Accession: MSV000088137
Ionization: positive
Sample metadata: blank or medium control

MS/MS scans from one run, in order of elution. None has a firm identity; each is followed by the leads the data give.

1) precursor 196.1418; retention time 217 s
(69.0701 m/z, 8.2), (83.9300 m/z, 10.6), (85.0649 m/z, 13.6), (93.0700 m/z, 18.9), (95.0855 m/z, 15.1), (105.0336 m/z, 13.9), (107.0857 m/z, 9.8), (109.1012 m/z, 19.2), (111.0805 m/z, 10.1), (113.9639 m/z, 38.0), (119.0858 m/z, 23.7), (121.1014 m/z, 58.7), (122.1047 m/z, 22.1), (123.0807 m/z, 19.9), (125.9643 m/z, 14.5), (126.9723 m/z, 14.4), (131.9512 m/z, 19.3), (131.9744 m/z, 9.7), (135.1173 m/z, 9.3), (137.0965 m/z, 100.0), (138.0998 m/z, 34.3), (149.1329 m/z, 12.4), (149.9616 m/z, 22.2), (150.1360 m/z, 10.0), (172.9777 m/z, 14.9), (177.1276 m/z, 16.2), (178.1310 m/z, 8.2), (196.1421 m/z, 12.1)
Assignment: Ion formula C12H19O2+; adduct and structure open. What was isolated is the M+1 isotope of that ion.

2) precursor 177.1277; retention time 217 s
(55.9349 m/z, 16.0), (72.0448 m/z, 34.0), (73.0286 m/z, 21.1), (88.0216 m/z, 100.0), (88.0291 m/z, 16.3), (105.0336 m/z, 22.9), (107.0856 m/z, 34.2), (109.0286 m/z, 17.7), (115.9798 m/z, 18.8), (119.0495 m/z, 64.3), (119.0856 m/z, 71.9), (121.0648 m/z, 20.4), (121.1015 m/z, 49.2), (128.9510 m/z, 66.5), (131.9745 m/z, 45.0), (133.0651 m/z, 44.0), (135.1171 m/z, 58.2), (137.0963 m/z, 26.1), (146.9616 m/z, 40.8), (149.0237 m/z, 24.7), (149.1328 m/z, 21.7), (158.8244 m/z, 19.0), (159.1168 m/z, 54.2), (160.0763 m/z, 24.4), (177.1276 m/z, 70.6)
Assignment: Tentative composition C12H17O+.
Fragment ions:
105.0336 C7H5O+ (loss of C5H12)
107.0856 C8H11+ (loss of C4H6O)
119.0495 C8H7O+ (loss of C4H10)
119.0856 C9H11+ (loss of C3H6O)
121.0648 C8H9O+ (loss of C4H8)
121.1015 C9H13+ (loss of C3H4O)
133.0651 C9H9O+ (loss of C3H8)
135.1171 C10H15+ (loss of C2H2O)
137.0963 C9H13O+ (loss of C3H4)
149.1328 C11H17+ (loss of CO)
159.1168 C12H15+ (loss of H2O)
177.1276 C12H17O+ precursor

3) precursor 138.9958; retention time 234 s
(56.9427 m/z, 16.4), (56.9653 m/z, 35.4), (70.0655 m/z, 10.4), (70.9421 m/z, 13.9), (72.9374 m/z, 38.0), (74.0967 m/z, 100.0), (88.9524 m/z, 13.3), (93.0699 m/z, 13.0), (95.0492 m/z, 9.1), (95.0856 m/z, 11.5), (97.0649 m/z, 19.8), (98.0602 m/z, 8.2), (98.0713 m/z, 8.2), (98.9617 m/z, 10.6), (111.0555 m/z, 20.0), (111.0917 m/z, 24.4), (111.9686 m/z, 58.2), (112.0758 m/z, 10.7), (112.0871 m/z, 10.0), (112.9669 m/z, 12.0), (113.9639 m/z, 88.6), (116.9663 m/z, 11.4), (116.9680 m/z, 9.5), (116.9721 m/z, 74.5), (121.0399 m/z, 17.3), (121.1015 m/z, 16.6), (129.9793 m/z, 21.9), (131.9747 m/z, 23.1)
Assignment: Reads as inorganic or metal-containing ion.

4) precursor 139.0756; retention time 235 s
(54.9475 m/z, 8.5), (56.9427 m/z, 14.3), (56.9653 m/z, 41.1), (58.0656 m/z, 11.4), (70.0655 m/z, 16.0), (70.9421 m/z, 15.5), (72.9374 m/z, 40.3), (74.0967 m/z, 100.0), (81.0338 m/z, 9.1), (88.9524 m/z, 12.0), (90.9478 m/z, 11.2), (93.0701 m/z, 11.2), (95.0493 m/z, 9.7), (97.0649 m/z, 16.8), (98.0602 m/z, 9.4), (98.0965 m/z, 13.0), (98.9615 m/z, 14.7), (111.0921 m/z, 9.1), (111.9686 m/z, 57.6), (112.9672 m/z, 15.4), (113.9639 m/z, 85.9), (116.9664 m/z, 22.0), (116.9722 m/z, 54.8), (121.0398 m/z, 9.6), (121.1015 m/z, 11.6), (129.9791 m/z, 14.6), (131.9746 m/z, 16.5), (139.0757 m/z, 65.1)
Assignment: Neutral losses: C2H2O to 97.0649, CH2O2 to 93.0701. Low-mass fragments fit 98.0602 C5H8NO+, 97.0649 C6H9O+, 95.0493 C6H7O+, 93.0701 C7H9+, 81.0338 C5H5O+, 74.0967 C4H12N+, 70.0655 C4H8N+, 58.0656 C3H8N+. Possible markers: 70.0655 (proline immonium). Formula: undetermined. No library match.

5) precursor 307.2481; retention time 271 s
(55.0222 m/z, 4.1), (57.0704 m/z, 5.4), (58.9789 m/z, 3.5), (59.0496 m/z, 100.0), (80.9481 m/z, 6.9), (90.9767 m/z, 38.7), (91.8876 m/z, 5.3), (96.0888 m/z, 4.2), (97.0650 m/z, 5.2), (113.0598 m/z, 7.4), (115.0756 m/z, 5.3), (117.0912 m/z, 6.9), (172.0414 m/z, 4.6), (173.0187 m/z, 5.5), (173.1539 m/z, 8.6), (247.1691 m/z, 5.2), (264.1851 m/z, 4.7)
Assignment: Likely formula C16H34O5 ([M+H]+, ion C16H35O5+). Likely class: Organooxygen compounds. This scan alone may not settle the call.
Fragment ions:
57.0704 C4H9+
59.0496 C3H7O+
97.0650 C6H9O+
113.0598 C6H9O2+ (loss of C10H26O3)
115.0756 C6H11O2+ (loss of C10H24O3)
117.0912 C6H13O2+ (loss of C10H22O3)
173.1539 C10H21O2+ (loss of C6H14O3)
Candidates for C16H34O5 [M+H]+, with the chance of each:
27% CCCCOCC(C)OCC(C)OCC(C)OCC(C)O
4% 2-[2-[2-(2-butoxypropoxy)propoxy]propoxy]propan-1-ol, CCCCOC(C)COC(C)COC(C)COC(C)CO
4% 3-[3-[3-(3-butoxypropoxy)propoxy]propoxy]propan-1-ol, CCCCOCCCOCCCOCCCOCCCO
3% 2-[2-[2-(2-butan-2-yloxypropoxy)propoxy]propoxy]propan-1-ol, CCC(C)OC(C)COC(C)COC(C)COC(C)CO
3% CC(C)COC(C)COC(C)COC(C)COC(C)CO
59% something else

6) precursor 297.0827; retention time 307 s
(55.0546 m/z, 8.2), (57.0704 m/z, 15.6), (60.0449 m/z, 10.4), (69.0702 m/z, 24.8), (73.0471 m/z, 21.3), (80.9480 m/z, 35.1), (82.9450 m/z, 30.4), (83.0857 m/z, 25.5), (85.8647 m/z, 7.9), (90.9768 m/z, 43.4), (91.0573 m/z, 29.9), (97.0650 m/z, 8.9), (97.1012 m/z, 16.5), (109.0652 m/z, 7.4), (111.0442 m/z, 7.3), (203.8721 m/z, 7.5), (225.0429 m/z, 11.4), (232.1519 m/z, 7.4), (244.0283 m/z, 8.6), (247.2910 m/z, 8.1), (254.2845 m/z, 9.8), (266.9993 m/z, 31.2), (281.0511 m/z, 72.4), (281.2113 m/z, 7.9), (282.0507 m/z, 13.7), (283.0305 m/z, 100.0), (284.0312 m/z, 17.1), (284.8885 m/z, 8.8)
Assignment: Low-mass fragments fit 111.0442 C6H7O2+, 97.0650 C6H9O+, 83.0857 C6H11+, 69.0702 C5H9+, 60.0449 C2H6NO+, 57.0704 C4H9+, 55.0546 C4H7+. Formula: undetermined. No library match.

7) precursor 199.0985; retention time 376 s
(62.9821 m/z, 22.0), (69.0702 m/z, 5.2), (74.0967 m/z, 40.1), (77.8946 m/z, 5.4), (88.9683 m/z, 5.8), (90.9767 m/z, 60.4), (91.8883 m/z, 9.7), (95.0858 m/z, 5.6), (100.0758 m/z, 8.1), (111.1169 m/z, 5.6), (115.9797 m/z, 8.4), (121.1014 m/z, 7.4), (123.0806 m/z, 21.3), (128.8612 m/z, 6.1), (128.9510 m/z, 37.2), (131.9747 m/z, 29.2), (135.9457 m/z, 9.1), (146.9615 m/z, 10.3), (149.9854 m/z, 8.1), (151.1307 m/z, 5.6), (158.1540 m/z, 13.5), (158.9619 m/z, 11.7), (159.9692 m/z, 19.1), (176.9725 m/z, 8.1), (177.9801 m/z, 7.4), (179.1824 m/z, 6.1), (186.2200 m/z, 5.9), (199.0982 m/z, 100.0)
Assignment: Low-mass fragments fit 123.0806 C8H11O+, 121.1014 C9H13+, 111.1169 C8H15+, 95.0858 C7H11+, 69.0702 C5H9+. Formula: undetermined. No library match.
